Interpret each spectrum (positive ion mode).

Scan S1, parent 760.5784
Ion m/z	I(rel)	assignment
85.101	23	C6H13+
89.059	159	C4H9O2+
117.090	18
133.086	131	C6H13O3+
134.089	16
177.112	89
285.277	18
329.304	15	C20H41O3+
435.353	21
699.526	68	C36H75O12+ (C2H7NO lost)
700.533	27
743.551	106	C38H79O13+ (NH3 lost)
744.562	46
760.579	999	C38H82NO13+ (precursor)
Result: Tentatively CCCCCCCCCCCCCCOCCOCCOCCOCCOCCOCCOCCOCCOCCOCCOCCOCCO or a related isomer (C38H78O13, [M+NH4]+). Likely class: Organooxygen compounds. (p = 0.51). RT = 421 s.
Candidates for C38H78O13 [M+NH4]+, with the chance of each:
0.40 CCCCCCCCCCCCCCOCCOCCOCCOCCOCCOCCOCCOCCOCCOCCOCCOCCO
0.60 not listed

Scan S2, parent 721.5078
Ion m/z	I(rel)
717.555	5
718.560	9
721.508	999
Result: Ion formula C36H74NaO12+; adduct and structure open. This ion alone may not settle the call. RT = 421 s

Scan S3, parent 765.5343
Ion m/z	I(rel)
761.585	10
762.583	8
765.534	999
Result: Best ion formula, uncertain: C38H78NaO13+. This ion alone may not settle the call. RT = 421 s

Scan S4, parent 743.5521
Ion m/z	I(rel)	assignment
89.059	387	C4H9O2+
133.085	534	C6H13O3+
177.112	317
221.136	142
265.167	124
285.279	189	C18H37O2+
286.281	59
329.305	182	C20H41O3+
353.216	89	C16H33O8+
441.276	60
483.370	64
547.328	118
740.488	75
743.552	999	C38H79O13+ (precursor)
Result: Likely formula C38H78O13 ([M+H]+, ion C38H79O13+). Likely class: Organooxygen compounds. (p = 0.80). RT = 421 s.
Candidates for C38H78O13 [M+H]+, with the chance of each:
0.46 CCCCCCCCCCCCCCOCCOCCOCCOCCOCCOCCOCCOCCOCCOCCOCCOCCO
0.54 not listed

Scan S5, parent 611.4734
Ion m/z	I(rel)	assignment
85.101	99	C6H13+
89.060	711	C4H9O2+
117.091	73	C6H13O2+
133.086	680	C6H13O3+
134.089	66
177.112	401
197.226	59	C14H29+
221.139	127	C10H21O5+
241.253	75	C16H33O+
265.164	121	C12H25O6+
285.279	248	C18H37O2+
329.305	211	C20H41O3+
415.253	204	C18H39O10+ (C14H28 lost)
611.473	999	C32H67O10+ (precursor)
Result: [M+H]+ of C32H66O10; probably CCCCCCCCCCCCCCOCCOCCOCCOCCOCCOCCOCCOCCOCCO or a near isomer. Likely class: Organooxygen compounds. (p = 0.72). RT = 424 s.
Candidates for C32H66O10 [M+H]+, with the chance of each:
0.72 CCCCCCCCCCCCCCOCCOCCOCCOCCOCCOCCOCCOCCOCCO
0.28 not listed

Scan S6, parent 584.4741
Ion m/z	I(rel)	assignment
89.060	191	C4H9O2+
127.148	22	C9H19+
133.085	177	C6H13O3+
177.112	104
221.141	31
265.164	22	C12H25O6+
285.280	50
329.307	40
371.228	39	C16H35O9+
523.420	25	C28H59O8+ (C2H7NO lost)
567.447	528	C30H63O9+ (NH3 lost)
568.451	180
569.453	39
584.474	999	C30H66NO9+ (precursor)
Result: Tentatively CCCCCCCCCCCCCCOCCOCCOCCOCCOCCOCCOCCOCCO or a related isomer (C30H62O9, [M+NH4]+). Likely class: Organooxygen compounds. (p = 0.51). RT = 425 s.
Candidates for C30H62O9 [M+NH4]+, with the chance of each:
0.51 CCCCCCCCCCCCCCOCCOCCOCCOCCOCCOCCOCCOCCO
0.49 not listed

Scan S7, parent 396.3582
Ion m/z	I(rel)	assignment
83.085	10
95.086	16
112.040	12
113.071	636	C5H9N2O+
114.074	45
116.075	10
129.066	46	C5H9N2O2+
130.097	606	C5H12N3O+
131.099	22
161.139	10
198.124	8
310.320	28	C19H40N3+ (C4H6O2 lost)
311.307	10
396.359	999	C23H46N3O2+ (precursor)
Result: Likely formula C23H45N3O2 ([M+H]+, ion C23H46N3O2+). (p = 0.90). RT = 430 s.
Candidates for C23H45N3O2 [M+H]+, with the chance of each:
0.20 CCCCCCCCCCCCCCCCCC(=O)NCCN1CCNC1=O (in silico)
0.80 not listed

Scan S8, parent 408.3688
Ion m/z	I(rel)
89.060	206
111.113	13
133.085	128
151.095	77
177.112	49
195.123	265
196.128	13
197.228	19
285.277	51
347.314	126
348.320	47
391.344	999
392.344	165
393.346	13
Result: Best ion formula, uncertain: C22H50NO5+. This ion alone may not settle the call. RT = 431 s

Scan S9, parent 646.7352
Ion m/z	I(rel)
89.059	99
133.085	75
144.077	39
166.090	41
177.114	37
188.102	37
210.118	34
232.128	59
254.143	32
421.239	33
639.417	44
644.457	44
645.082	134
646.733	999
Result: Low-mass fragments fit 144.077 C5H10N3O2+, 89.059 C4H9O2+. Possible markers: 89.059 (polyethylene glycol unit). No confident formula. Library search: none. RT = 432 s

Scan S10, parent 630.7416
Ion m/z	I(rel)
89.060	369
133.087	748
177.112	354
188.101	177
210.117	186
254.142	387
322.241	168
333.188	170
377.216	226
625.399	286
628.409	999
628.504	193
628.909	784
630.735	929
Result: Low-mass fragments fit 133.087 C6H13O3+, 89.060 C4H9O2+. Possible markers: 133.087 (polyethylene glycol unit), 89.060 (polyethylene glycol unit). No confident formula. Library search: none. RT = 433 s

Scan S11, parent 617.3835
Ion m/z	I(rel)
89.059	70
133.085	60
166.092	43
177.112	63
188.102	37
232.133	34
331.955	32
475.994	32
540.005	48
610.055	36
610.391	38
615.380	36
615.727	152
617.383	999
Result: Low-mass fragments fit 89.059 C4H9O2+. Possible markers: 89.059 (polyethylene glycol unit). No confident formula. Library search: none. RT = 433 s

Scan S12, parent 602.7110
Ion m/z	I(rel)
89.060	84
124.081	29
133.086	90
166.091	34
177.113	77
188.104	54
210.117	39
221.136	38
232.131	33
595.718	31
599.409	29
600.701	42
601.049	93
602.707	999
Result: Low-mass fragments fit 133.086 C6H13O3+, 89.060 C4H9O2+. Possible markers: 133.086 (polyethylene glycol unit), 89.060 (polyethylene glycol unit). No confident formula. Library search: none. RT = 433 s

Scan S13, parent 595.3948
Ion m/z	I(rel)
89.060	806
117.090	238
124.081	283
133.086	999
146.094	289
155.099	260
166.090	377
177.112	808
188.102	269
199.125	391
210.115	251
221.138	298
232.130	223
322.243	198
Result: Low-mass fragments fit 89.060 C4H9O2+. Possible markers: 89.060 (polyethylene glycol unit). No confident formula. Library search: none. RT = 434 s

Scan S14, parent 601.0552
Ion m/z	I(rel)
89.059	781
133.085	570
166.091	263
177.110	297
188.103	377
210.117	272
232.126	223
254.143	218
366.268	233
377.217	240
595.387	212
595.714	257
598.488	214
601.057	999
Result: Low-mass fragments fit 89.059 C4H9O2+. Possible markers: 89.059 (polyethylene glycol unit). No confident formula. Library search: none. RT = 434 s

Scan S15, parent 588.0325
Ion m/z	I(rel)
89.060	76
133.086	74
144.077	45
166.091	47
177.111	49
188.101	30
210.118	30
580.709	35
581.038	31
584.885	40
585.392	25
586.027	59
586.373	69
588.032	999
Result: Low-mass fragments fit 144.077 C5H10N3O2+, 89.060 C4H9O2+. Possible markers: 89.060 (polyethylene glycol unit). No confident formula. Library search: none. RT = 435 s

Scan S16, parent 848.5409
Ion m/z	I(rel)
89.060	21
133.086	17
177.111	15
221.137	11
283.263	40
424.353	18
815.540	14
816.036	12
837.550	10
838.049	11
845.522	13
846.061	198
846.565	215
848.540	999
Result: Low-mass fragments fit 133.086 C6H13O3+, 89.060 C4H9O2+. No confident formula. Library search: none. RT = 436 s

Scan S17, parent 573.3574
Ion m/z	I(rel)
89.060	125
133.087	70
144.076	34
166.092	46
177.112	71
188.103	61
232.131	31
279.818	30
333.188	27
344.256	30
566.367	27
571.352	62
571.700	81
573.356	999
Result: Low-mass fragments fit 144.076 C5H10N3O2+, 89.060 C4H9O2+. Possible markers: 89.060 (polyethylene glycol unit). No confident formula. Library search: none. RT = 436 s

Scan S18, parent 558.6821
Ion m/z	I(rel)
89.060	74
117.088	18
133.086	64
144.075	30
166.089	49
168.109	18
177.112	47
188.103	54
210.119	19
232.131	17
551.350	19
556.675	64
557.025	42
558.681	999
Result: Low-mass fragments fit 89.060 C4H9O2+. Possible markers: 89.060 (polyethylene glycol unit). No confident formula. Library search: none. RT = 437 s

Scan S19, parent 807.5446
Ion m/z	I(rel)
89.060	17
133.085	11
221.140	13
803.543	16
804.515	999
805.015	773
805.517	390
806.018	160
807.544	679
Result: Best ion formula, uncertain: C40H80NaO14+. This ion alone may not settle the call. RT = 437 s

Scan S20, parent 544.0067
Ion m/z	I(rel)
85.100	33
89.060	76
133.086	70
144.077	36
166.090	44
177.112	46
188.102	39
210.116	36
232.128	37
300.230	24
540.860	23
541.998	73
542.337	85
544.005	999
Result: Low-mass fragments fit 133.086 C6H13O3+, 89.060 C4H9O2+. Possible markers: 133.086 (polyethylene glycol unit), 89.060 (polyethylene glycol unit). No confident formula. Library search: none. RT = 438 s

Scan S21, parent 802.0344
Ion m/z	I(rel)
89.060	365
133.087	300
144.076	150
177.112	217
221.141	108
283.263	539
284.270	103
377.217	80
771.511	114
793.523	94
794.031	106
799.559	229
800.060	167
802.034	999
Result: Low-mass fragments fit 89.060 C4H9O2+. Possible markers: 89.060 (polyethylene glycol unit). No confident formula. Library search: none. RT = 438 s

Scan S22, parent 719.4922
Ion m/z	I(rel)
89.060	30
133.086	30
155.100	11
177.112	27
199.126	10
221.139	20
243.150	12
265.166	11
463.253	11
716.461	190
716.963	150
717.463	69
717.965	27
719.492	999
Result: Best ion formula, uncertain: C36H72NaO12+. RT = 439 s

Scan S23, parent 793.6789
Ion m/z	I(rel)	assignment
113.070	13
114.055	98	C5H8NO2+
131.081	407	C5H11N2O2+
132.084	18
397.343	999	C23H45N2O3+
398.346	276
399.348	40
Result: Best ion formula, uncertain: C46H89N4O6+. This ion alone may not settle the call. (p = 0.68). RT = 440 s

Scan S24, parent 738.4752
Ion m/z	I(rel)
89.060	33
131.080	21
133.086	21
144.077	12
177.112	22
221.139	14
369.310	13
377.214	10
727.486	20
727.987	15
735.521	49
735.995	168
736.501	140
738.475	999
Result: Low-mass fragments fit 133.086 C6H13O3+, 89.060 C4H9O2+. Possible markers: 89.060 (polyethylene glycol unit). No confident formula. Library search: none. RT = 440 s

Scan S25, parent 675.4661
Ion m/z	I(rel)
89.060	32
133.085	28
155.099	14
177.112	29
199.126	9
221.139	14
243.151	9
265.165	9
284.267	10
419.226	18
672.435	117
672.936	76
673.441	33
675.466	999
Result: Best ion formula, uncertain: C34H68NaO11+. RT = 441 s

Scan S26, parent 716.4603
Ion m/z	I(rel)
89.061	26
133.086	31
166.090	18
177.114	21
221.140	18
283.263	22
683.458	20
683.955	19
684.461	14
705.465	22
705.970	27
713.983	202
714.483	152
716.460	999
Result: Best ion formula, uncertain: C34H70NO12S+. A better scan would help confirm this. RT = 442 s

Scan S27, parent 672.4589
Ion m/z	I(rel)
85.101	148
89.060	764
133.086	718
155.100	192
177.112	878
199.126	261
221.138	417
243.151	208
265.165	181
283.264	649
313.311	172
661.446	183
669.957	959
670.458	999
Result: Low-mass fragments fit 133.086 C6H13O3+, 89.060 C4H9O2+, 85.101 C6H13+. Possible markers: 133.086 (polyethylene glycol unit), 89.060 (polyethylene glycol unit). No confident formula. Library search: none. RT = 442 s

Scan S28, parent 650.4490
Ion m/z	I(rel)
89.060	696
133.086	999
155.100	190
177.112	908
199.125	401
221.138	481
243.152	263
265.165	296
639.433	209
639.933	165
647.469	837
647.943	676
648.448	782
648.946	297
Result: Low-mass fragments fit 133.086 C6H13O3+, 89.060 C4H9O2+. Possible markers: 133.086 (polyethylene glycol unit), 89.060 (polyethylene glycol unit). No confident formula. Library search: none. RT = 443 s

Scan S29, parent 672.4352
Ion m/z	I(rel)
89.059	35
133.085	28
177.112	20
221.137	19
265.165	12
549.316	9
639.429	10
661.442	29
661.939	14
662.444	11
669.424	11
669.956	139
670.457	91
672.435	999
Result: Low-mass fragments fit 89.059 C4H9O2+. Possible markers: 89.059 (polyethylene glycol unit). No confident formula. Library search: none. RT = 444 s
